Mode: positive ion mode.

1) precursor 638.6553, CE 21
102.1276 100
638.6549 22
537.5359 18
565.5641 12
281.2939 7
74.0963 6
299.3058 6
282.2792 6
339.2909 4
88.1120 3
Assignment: Tentative formulas, best first: C40H84N3O2+ 0.38. Eluted at 8.1 min.

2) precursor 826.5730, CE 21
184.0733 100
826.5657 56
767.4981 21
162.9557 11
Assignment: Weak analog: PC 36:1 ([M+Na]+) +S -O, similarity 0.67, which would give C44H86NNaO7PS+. The spectrum may be mixed. Eluted at 8.1 min.

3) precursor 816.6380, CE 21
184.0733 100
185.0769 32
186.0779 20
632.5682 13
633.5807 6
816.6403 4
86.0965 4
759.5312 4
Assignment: Probably PC 38:2, C46H88NO8P, as [M+H]+. The selected precursor is its M+2 isotope peak. Eluted at 8.1 min.

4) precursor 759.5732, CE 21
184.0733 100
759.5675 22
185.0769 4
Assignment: Tentatively the lipid PC 34:2 (C42H80NO8P, [M+H]+). The selected precursor is its M+1 isotope peak. The spectrum may be mixed. Eluted at 8.1 min.

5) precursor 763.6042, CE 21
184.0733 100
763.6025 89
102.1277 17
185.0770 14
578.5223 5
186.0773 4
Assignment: Tentatively the lipid PC 34:0 (C42H84NO8P, [M+H]+). The selected precursor is its M+1 isotope peak. Eluted at 8.0 min.

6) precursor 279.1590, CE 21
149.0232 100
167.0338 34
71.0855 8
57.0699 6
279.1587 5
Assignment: Tentatively MEHP, CCCCC(CC)COC(=O)c1ccccc1C(=O)O (C16H22O4, [M+H]+). Eluted at 8.1 min.
Annotated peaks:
- 57.0699 C4H9+
- 71.0855 C5H11+
- 149.0232 C8H5O3+ (loss of C8H18O)
- 167.0338 C8H7O4+ (loss of C8H16)
- 279.1587 precursor
Ranked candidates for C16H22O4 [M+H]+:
- MEHP, CCCCC(CC)COC(=O)c1ccccc1C(=O)O: 67%
- Octyl hydrogen phthalate, CCCCCCCCOC(=O)c1ccccc1C(=O)O: 4%
- other: 29%

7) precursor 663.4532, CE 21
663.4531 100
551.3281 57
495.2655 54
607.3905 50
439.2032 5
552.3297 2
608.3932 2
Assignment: [M+H]+ of C42H63O4P, probably Tris(2,4-di-tert-butylphenyl)phosphate, CC(C)(C)c1ccc(OP(=O)(Oc2ccc(C(C)(C)C)cc2C(C)(C)C)Oc2ccc(C(C)(C)C)cc2C(C)(C)C)c(C(C)(C)C)c1. Eluted at 8.0 min.
Annotated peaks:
- 439.2032 C26H32O4P+
- 495.2655 C30H40O4P+ (loss of C12H24)
- 551.3281 C34H48O4P+ (loss of C8H16)
- 607.3905 C38H56O4P+ (loss of C4H8)
- 663.4531 precursor
Ranked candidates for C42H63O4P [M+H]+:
- Tris(2,4-di-tert-butylphenyl)phosphate, CC(C)(C)c1ccc(OP(=O)(Oc2ccc(C(C)(C)C)cc2C(C)(C)C)Oc2ccc(C(C)(C)C)cc2C(C)(C)C)c(C(C)(C)C)c1: 81%
- other: 19%

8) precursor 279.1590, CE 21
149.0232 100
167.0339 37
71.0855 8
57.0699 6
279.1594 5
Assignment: Tentatively MEHP, CCCCC(CC)COC(=O)c1ccccc1C(=O)O (C16H22O4, [M+H]+). Eluted at 8.0 min.
Annotated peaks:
- 57.0699 C4H9+
- 71.0855 C5H11+
- 149.0232 C8H5O3+ (loss of C8H18O)
- 167.0339 C8H7O4+ (loss of C8H16)
- 279.1594 precursor
Ranked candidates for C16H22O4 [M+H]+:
- MEHP, CCCCC(CC)COC(=O)c1ccccc1C(=O)O: 67%
- Octyl hydrogen phthalate, CCCCCCCCOC(=O)c1ccccc1C(=O)O: 4%
- other: 29%

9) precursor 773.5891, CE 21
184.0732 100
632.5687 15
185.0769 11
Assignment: Composition C43H83NO8P+; not identified further. The selected precursor is its M+1 isotope peak. The spectrum may be mixed. Eluted at 8.1 min.

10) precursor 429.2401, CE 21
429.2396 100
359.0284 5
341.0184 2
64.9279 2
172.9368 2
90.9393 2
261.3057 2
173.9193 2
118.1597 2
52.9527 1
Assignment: Likely siloxane background ion. A better scan would help confirm this. Eluted at 8.0 min.

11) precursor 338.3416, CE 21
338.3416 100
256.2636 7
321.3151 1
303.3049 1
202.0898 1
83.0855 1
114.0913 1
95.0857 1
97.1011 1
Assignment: Ion C22H44NO+, likely [M+H]+ of C22H43NO; structure open. Eluted at 8.0 min.
Annotated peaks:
- 83.0855 C6H11+
- 95.0857 C7H11+
- 97.1011 C7H13+
- 114.0913 C6H12NO+
- 256.2636 C16H34NO+ (loss of C6H10)
- 303.3049 C22H39+ (loss of H2O + NH3)
- 321.3151 C22H41O+ (loss of NH3)
- 338.3416 precursor
Ranked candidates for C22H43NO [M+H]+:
- N-cyclohexylhexadecanamide, CCCCCCCCCCCCCCCC(=O)NC1CCCCC1: 11%
- other: 89%

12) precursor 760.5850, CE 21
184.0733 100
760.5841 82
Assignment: Ion C42H83NO8P+, likely [M+H]+ of C42H82NO8P; structure open. Eluted at 8.1 min.
Annotated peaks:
- 184.0733 C5H15NO4P+
- 760.5841 precursor

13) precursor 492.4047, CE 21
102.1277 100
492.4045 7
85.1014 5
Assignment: Ion formula probably C30H54NO4+. A better scan would help confirm this. Eluted at 7.9 min.
Annotated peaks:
- 85.1014 C6H13+
- 492.4045 precursor

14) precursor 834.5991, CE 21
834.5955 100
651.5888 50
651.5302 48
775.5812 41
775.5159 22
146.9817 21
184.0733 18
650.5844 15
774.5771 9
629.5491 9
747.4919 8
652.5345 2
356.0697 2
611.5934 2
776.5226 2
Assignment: Probably PC 38:3, C46H86NO8P, as [M+Na]+. This ion alone may not settle the call. The spectrum may be mixed. Eluted at 8.0 min.
Annotated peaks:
- 146.9817 C2H5NaO4P+
- 651.5302 C41H72NaO4+ (loss of C5H14NO4P)
- 651.5888 C39H80NaO5+ (loss of C7H6NO3P)
- 747.4919 C41H73NaO8P+ (loss of C5H13N)
- 774.5771 C44H82NNaO6P+ (loss of C2H4O2)
- 834.5955 precursor

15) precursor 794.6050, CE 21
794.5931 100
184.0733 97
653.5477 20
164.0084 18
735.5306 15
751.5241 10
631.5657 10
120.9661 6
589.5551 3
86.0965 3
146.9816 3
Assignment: Ion formula probably C44H86NNaO7P+. Class: Glycerophospholipids. This ion alone may not settle the call. Eluted at 8.0 min.
Annotated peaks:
- 164.0084 C2H8NNaO4P+
- 631.5657 C41H75O4+ (loss of C3H11NNaO3P)
- 735.5306 C41H77NaO7P+ (loss of C3H9N)

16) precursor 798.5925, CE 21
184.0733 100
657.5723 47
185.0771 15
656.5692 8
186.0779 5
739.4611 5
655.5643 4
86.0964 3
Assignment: Ion formula probably C45H83NO8P+. The selected precursor is its M+2 isotope peak. Eluted at 8.0 min.

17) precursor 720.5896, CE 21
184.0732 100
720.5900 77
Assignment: Probably PC O-32:0, C40H82NO7P, as [M+H]+. Eluted at 8.1 min.
Annotated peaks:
- 184.0732 C5H15NO4P+
- 720.5900 precursor

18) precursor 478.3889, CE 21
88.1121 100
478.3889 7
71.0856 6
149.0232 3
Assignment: Ion formula probably C29H52NO4+. Eluted at 8.0 min.
Annotated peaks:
- 71.0856 C5H11+
- 88.1121 C5H14N+
- 478.3889 precursor

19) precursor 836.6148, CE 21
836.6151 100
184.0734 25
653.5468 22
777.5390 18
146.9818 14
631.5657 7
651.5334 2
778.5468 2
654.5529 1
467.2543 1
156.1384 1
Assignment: Probably PC 40:5, C48H86NO8P, as [M+H]+. Eluted at 8.1 min.
Annotated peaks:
- 184.0734 C5H15NO4P+
- 631.5657 C41H75O4+
- 653.5468 C36H78O7P+ (loss of C12H9NO)
- 836.6151 precursor

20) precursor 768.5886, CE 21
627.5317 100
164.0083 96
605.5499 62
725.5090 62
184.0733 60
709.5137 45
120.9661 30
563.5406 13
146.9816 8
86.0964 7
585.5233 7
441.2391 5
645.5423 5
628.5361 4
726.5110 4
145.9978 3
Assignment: Ion formula probably C44H83NO7P+. A better scan would help confirm this. The spectrum may be mixed. Eluted at 7.9 min.

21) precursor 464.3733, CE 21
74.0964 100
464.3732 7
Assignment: Ion formula probably C28H50NO4+. Eluted at 8.0 min.
Annotated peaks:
- 74.0964 C4H12N+
- 464.3732 precursor

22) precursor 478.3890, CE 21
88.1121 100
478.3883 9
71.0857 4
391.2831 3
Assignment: Ion formula probably C29H52NO4+. Eluted at 8.1 min.
Annotated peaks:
- 71.0857 C5H11+
- 88.1121 C5H14N+
- 478.3883 precursor

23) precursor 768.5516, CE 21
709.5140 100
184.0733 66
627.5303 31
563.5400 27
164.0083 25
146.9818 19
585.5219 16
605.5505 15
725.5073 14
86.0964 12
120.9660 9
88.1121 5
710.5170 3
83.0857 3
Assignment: Ion formula probably C41H80NNaO8P+. This ion alone may not settle the call. The spectrum may be mixed. Eluted at 8.0 min.
Annotated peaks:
- 86.0964 C5H12N+
- 88.1121 C5H14N+
- 146.9818 C2H5NaO4P+
- 164.0083 C2H8NNaO4P+
- 563.5400 C37H71O3+
- 585.5219 C37H70NaO3+ (loss of C4H10NO5P)
- 605.5505 C39H73O4+ (loss of C2H7NNaO4P)
- 709.5140 C39H75NaO7P+ (loss of C2H5NO)
- 725.5073 C39H75NaO8P+ (loss of C2H5N)

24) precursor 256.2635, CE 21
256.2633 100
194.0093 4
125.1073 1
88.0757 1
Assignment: Ion formula probably C16H34NO+. A better scan would help confirm this. Eluted at 8.0 min.

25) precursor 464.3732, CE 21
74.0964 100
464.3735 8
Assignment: Ion formula probably C28H50NO4+. Eluted at 8.1 min.
Annotated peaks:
- 74.0964 C4H12N+
- 464.3735 precursor

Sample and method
Species: Homo sapiens; human cytomegalovirus
Acquired on: Thermo Orbitrap Exploris 240
Sample: material: cultured primary fibroblast cells; method: positive mode, reversed phase C18; dose: 100 ug/mL; treatment: HCMV infection with phosphonoacetic acid; strain: primary human foreskin fibroblasts (HFF); time: 72 hours post infection
Title: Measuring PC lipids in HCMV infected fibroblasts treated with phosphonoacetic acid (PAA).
